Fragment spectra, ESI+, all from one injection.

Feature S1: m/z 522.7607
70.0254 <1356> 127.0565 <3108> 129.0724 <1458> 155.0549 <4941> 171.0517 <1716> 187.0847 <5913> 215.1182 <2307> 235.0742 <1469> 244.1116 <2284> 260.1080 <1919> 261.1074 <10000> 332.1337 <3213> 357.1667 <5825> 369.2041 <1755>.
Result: Not annotated. Retention time: 103 s.

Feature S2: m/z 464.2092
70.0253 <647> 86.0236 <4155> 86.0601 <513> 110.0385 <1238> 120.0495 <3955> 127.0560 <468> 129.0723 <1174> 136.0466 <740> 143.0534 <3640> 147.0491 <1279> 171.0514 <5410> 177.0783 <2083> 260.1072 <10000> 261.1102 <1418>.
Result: Small ions: 86.0601 C4H8NO+, 86.0236 C3H4NO2+. Retention time: 104 s.

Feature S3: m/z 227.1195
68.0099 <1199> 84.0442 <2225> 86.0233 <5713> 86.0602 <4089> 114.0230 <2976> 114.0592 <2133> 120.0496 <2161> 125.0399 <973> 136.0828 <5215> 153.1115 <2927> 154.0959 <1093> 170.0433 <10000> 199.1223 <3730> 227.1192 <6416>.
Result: Small ions: 86.0602 C4H8NO+, 84.0442 C4H6NO+. Often a marker: 84.0442 (glutamate or glutamine fragment); isomers are possible. Retention time: 105 s.

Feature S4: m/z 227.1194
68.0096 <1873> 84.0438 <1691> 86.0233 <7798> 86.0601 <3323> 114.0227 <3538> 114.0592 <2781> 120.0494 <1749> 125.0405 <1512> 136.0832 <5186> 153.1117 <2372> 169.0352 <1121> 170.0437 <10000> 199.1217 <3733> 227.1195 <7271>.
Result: Small ions: 86.0601 C4H8NO+, 84.0438 C4H6NO+. Often a marker: 84.0438 (glutamate or glutamine fragment); isomers are possible. Retention time: 106 s.

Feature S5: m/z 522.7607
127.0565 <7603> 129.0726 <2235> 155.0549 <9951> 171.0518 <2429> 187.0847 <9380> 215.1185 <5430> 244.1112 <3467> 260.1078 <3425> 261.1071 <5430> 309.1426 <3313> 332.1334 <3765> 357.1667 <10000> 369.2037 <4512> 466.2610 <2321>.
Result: Unknown. Retention time: 106 s.

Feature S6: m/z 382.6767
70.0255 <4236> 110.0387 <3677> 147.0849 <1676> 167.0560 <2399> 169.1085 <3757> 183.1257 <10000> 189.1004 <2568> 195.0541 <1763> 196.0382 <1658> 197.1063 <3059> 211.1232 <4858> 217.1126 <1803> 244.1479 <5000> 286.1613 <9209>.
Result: Unknown. Retention time: 106 s.

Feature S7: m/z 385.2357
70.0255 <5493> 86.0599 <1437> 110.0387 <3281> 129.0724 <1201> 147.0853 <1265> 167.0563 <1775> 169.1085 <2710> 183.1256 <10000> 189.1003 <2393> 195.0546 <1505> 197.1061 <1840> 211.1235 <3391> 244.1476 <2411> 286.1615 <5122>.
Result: Small ions: 86.0599 C4H8NO+. Retention time: 107 s.

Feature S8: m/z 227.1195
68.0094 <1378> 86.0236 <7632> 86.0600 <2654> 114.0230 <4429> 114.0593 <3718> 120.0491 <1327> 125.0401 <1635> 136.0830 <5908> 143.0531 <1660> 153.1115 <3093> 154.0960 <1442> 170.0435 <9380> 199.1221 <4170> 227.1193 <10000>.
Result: Small ions: 86.0600 C4H8NO+. Retention time: 107 s.

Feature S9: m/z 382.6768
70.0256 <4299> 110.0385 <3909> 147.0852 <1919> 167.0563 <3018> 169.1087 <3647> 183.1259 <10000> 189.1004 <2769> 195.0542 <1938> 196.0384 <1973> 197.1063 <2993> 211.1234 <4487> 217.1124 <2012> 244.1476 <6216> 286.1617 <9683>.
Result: Unassigned. Retention time: 108 s.

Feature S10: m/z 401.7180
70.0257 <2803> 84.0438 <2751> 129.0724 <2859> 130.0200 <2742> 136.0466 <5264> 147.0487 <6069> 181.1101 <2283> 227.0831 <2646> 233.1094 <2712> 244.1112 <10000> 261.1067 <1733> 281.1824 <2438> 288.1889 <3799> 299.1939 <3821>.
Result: Small ions: 84.0438 C4H6NO+. Often a marker: 84.0438 (glutamate or glutamine fragment); isomers are possible. Retention time: 109 s.

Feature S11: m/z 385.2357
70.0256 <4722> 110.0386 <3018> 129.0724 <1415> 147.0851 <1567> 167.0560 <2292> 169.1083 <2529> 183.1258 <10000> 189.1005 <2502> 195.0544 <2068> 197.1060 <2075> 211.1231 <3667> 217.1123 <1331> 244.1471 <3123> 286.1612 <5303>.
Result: Small ions: 169.1083 C7H13N4O+. Retention time: 109 s.

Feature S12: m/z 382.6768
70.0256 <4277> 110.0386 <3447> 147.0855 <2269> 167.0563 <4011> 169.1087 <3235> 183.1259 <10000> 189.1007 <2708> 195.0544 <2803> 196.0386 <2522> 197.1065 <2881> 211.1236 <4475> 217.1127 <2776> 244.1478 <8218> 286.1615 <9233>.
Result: Small ions: 167.0563 C6H7N4O2+. Retention time: 110 s.

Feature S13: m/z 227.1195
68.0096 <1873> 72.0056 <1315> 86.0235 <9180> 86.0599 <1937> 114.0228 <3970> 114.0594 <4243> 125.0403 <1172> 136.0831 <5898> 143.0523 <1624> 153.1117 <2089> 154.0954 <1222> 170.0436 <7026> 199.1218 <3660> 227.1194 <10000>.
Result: Small ions: 86.0599 C4H8NO+. Retention time: 110 s.

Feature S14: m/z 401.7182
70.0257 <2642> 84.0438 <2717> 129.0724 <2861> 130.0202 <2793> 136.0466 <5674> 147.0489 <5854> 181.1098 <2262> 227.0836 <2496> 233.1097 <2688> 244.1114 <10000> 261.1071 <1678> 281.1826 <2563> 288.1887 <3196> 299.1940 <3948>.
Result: Small ions: 84.0438 C4H6NO+. Often a marker: 84.0438 (glutamate or glutamine fragment); isomers are possible. Retention time: 111 s.

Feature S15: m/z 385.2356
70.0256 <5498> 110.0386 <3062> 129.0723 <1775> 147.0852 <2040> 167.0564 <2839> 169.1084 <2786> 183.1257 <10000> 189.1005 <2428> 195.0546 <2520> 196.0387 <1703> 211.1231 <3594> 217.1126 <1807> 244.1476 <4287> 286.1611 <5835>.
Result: Small ions: 169.1084 C7H13N4O+, 167.0564 C6H7N4O2+. Retention time: 111 s.

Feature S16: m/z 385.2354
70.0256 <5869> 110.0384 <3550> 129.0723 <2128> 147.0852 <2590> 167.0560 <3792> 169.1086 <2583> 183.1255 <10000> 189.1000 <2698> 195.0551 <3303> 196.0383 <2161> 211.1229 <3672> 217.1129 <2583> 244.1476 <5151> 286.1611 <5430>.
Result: Not annotated. Retention time: 113 s.

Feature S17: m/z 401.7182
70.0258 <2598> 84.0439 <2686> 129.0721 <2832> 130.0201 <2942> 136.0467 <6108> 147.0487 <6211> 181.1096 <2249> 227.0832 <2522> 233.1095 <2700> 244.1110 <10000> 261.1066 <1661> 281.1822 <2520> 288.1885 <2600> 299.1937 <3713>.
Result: Small ions: 84.0439 C4H6NO+. Often a marker: 84.0439 (glutamate or glutamine fragment); isomers are possible. Retention time: 114 s.

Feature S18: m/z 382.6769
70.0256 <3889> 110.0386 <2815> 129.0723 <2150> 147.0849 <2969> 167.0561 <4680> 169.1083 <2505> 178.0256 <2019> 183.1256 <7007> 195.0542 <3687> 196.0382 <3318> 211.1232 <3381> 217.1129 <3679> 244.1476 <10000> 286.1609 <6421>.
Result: Small ions: 169.1083 C7H13N4O+. Retention time: 114 s.

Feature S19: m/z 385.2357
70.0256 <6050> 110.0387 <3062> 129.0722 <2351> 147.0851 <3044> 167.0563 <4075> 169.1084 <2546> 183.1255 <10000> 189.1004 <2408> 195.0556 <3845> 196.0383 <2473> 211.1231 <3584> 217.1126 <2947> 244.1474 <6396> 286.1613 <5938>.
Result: Small ions: 169.1084 C7H13N4O+. Retention time: 114 s.

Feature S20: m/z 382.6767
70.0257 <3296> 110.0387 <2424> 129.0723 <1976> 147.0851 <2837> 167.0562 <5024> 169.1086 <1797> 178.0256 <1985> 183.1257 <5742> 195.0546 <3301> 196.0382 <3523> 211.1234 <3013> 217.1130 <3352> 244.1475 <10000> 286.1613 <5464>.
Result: Not annotated. Retention time: 116 s.

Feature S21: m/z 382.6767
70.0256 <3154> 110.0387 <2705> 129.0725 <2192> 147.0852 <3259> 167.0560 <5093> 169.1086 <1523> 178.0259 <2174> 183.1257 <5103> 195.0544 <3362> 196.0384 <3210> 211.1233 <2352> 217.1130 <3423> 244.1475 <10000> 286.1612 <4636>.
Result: Unknown. Retention time: 117 s.

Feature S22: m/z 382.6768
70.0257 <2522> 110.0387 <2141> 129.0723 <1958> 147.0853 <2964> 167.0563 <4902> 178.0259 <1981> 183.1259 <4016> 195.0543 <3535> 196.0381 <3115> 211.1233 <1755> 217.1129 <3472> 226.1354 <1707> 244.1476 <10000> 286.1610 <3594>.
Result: No annotation. Retention time: 118 s.

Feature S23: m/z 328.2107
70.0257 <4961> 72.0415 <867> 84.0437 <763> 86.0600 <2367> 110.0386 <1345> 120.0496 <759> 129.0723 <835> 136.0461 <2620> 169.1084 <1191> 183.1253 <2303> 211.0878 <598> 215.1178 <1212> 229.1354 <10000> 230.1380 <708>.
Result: Small ions: 169.1084 C7H13N4O+, 86.0600 C4H8NO+, 84.0437 C4H6NO+. Retention time: 120 s.

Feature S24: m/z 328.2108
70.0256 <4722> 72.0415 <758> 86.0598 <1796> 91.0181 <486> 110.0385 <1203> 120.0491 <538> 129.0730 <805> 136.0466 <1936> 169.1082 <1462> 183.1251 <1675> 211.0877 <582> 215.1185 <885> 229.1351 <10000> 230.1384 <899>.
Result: Small ions: 169.1082 C7H13N4O+, 86.0598 C4H8NO+. Retention time: 121 s.

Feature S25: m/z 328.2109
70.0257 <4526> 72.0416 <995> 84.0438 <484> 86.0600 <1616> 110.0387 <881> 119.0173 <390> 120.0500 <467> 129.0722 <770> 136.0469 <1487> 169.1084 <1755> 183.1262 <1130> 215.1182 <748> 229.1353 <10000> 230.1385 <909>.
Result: Small ions: 169.1084 C7H13N4O+, 86.0600 C4H8NO+. Retention time: 123 s.

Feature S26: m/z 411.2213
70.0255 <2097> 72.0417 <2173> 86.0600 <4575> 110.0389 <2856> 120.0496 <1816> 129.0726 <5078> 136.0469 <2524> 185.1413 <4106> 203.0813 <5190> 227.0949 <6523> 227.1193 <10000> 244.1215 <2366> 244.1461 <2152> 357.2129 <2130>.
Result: Small ions: 86.0600 C4H8NO+. Retention time: 128 s.

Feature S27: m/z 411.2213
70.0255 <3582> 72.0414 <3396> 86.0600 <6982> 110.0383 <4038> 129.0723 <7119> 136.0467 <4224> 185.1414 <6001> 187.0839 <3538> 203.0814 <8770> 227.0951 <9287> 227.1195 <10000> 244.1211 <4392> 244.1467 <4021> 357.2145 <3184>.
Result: Small ions: 86.0600 C4H8NO+. Retention time: 129 s.

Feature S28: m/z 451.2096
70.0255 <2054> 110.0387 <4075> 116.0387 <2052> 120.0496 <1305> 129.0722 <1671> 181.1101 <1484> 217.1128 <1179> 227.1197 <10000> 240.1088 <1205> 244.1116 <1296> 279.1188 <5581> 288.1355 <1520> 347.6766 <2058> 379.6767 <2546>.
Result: Unassigned. Retention time: 130 s.

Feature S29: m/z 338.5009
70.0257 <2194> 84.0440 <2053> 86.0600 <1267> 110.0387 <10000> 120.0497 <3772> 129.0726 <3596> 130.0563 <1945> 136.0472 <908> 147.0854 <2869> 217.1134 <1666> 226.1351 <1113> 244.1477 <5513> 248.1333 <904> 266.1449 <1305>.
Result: Small ions: 86.0600 C4H8NO+, 84.0440 C4H6NO+. Often a marker: 84.0440 (glutamate or glutamine fragment); isomers are possible. Retention time: 131 s.

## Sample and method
Organism: Paenibacillus
Acquired on: impact HD
Sample metadata: material: bacterial culture extract; time: 48 h; treatment: coffee extract; medium: BHI
Title: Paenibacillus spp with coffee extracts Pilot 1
Keywords: Paenibacillus, Coffee
